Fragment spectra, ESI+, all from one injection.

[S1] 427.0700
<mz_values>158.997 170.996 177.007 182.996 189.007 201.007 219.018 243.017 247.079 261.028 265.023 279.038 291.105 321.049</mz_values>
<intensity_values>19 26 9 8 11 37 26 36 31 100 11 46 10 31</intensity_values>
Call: Likely metal adduct ion. Retention 0.4 min.

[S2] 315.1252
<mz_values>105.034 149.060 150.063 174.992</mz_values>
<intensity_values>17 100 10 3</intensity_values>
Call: Tentative composition C14H20NO7+. What was isolated is the M+1 isotope of that ion. Retention 0.4 min.

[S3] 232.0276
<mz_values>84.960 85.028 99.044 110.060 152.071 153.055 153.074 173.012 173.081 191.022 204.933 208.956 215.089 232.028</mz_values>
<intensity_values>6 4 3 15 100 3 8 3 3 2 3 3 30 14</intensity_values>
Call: [M+H]+ of C8H9NO5S, probably Paracetamol sulfate, CC(=O)Nc1ccc(OS(=O)(=O)O)cc1. Class: Organic sulfuric acids and derivatives. Retention 0.6 min.
Fragment ions: m/z 232.028 precursor; m/z 152.071 C8H10NO2+ (*Oc1ccc(NC(C)=O)cc1); m/z 110.060 C6H8NO+; m/z 85.028 C4H5O2+
Possible structures for C8H9NO5S [M+H]+ (probability): Paracetamol sulfate, CC(=O)Nc1ccc(OS(=O)(=O)O)cc1 (73%); not listed (27%)

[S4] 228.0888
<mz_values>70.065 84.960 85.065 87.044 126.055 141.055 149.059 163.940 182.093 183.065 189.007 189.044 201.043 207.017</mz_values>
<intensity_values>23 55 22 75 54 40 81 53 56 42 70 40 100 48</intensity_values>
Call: Likely calcium adduct ion: CaC7H19NO3Na+. Retention 0.6 min.

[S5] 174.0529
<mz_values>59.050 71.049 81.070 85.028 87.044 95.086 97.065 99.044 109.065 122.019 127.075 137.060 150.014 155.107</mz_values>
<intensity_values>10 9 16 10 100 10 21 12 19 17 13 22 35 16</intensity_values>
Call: Tentative composition C8H9NNaO2+. Another ion of the same compound would help confirm this. Retention 0.8 min.
Fragment ions: m/z 137.060 C8H9O2+; m/z 109.065 C7H9O+; m/z 99.044 C5H7O2+; m/z 97.065 C6H9O+; m/z 87.044 C4H7O2+; m/z 85.028 C4H5O2+; m/z 81.070 C6H9+; m/z 71.049 C4H7O+; m/z 59.050 C3H7O+

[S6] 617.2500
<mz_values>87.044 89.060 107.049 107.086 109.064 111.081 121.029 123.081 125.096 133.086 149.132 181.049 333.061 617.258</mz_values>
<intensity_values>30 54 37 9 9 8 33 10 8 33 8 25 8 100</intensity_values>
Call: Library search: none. Formula: undetermined. Fragments with one fitting formula: 149.132 C11H17+, 133.086 C6H13O3+, 125.096 C8H13O+, 123.081 C8H11O+, 111.081 C7H11O+, 107.086 C8H11+, 107.049 C7H7O+, 89.060 C4H9O2+, 87.044 C4H7O2+. Retention 2.6 min.

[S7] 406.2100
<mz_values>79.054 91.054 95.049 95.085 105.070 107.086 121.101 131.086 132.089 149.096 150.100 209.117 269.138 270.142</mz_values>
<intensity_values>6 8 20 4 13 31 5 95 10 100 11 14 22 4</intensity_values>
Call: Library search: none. Formula: undetermined. Fragments with one fitting formula: 149.096 C10H13O+, 131.086 C10H11+, 107.086 C8H11+, 105.070 C8H9+, 95.049 C6H7O+, 91.054 C7H7+, 79.054 C6H7+. Retention 2.9 min.

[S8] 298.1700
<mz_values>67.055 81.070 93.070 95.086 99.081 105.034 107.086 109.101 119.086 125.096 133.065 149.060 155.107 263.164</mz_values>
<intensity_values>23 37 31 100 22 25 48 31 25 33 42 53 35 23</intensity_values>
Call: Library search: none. Formula: undetermined. Fragments with one fitting formula: 125.096 C8H13O+, 119.086 C9H11+, 109.101 C8H13+, 107.086 C8H11+, 99.081 C6H11O+, 95.086 C7H11+, 93.070 C7H9+, 81.070 C6H9+, 67.055 C5H7+. Retention 3.1 min.

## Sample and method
Organism or sample type: Homo sapiens
MS platform: Q Exactive
Extract: ethanol-water (9:1)
Time: day 4
Method: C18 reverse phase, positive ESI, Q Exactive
Material: oral cavity swab
Keywords: SEED, untargeted metabolomics, fecal
